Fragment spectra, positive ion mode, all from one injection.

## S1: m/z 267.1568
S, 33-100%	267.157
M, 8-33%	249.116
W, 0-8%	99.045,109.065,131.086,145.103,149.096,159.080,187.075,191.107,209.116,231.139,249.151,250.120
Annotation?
Ion formula probably C13H24NaO4+. This spectrum alone may not be enough to confirm it. RT 2.3 min.

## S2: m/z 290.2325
S, 33-100%	76.040 [C2H6NO2+],95.086 [C7H11+],123.044 [C7H7O2+],127.076 [C7H11O2+],139.039,161.133 [C12H17+],209.154 [C13H21O2+ loss of C2H11NO2]
M, 8-33%	81.070 [C6H9+],99.045 [C5H7O2+],147.044,165.055,179.143 [C12H19O+],237.116,254.175
What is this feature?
Likely formula C15H31NO4 ([M+H]+, ion C15H32NO4+). A better scan would help confirm this. RT 2.3 min.

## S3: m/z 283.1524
S, 33-100%	283.151 [C13H24NaO5+ precursor]
M, 8-33%	95.050 [C6H7O+],99.045 [C5H7O2+],109.065 [C7H9O+],139.075 [C8H11O2+],153.091 [C9H13O2+],225.111 [C10H18NaO4+ loss of C3H6O],247.133,265.142 [C13H22NaO4+ loss of H2O]
W, 0-8%	123.081,165.093,183.101 [C10H15O3+],205.122 [C13H17O2+ loss of H7NaO3],207.102
Annotation?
Likely formula C13H24O5 ([M+Na]+, ion C13H24NaO5+). A better scan would help confirm this. RT 2.3 min.

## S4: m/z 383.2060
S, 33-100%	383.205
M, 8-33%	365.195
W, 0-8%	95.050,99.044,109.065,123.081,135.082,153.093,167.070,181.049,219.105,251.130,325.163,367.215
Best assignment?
Ion formula probably C18H32NaO7+. A better scan would help confirm this. RT 2.3 min.

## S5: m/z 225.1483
S, 33-100%	99.045 [C5H7O2+],107.086 [C8H11+],121.101 [C9H13+],123.081,149.096 [C10H13O+ loss of C3H8O2],151.112 [C10H15O+ loss of C3H6O2],207.138 [C13H19O2+ loss of H2O],209.157
M, 8-33%	93.070 [C7H9+],109.065 [C7H9O+],109.102 [C8H13+],119.086 [C9H11+],133.101 [C10H13+ loss of C3H8O3],189.127 [C13H17O+ loss of 2 H2O]
What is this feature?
Likely formula C13H20O3 ([M+H]+, ion C13H21O3+). RT 2.3 min.

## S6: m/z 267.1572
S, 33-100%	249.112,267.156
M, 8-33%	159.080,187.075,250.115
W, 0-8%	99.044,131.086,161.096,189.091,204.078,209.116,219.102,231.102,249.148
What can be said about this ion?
Ion formula probably C13H24NaO4+. A better scan would help confirm this. RT 2.4 min.

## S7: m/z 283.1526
S, 33-100%	123.042 [C5H8NaO2+],251.125 [C12H20NaO4+ loss of CH4O],283.151 [C13H24NaO5+ precursor]
M, 8-33%	95.050 [C6H7O+],99.045 [C5H7O2+],109.065 [C7H9O+],121.029 [C7H5O2+],123.081,165.090,207.101,225.112,247.133,252.129,265.142 [C13H22NaO4+ loss of H2O]
Annotation?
Ion formula probably C13H24NaO5+. A better scan would help confirm this. RT 2.4 min.

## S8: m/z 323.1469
S, 33-100%	323.147 [C15H24NaO6+ precursor]
M, 8-33%	305.136 [C15H22NaO5+ loss of H2O]
W, 0-8%	95.050 [C6H7O+],97.065 [C6H9O+],99.045 [C5H7O2+],109.065 [C7H9O+],123.081,125.096,135.080 [C9H11O+],153.093,165.091 [C10H13O2+],181.052,306.144 [C15H23NaO5+•],307.157
Identity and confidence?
Likely formula C15H24O6 ([M+Na]+, ion C15H24NaO6+). A better scan would help confirm this. RT 2.4 min.

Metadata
Listed for the study as a whole: Homo sapiens, environmental samples
Acquired on: Orbitrap (Q-Exactive)
Preparation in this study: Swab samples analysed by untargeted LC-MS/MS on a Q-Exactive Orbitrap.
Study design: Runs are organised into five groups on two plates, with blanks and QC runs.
Run details: material: swab
Repository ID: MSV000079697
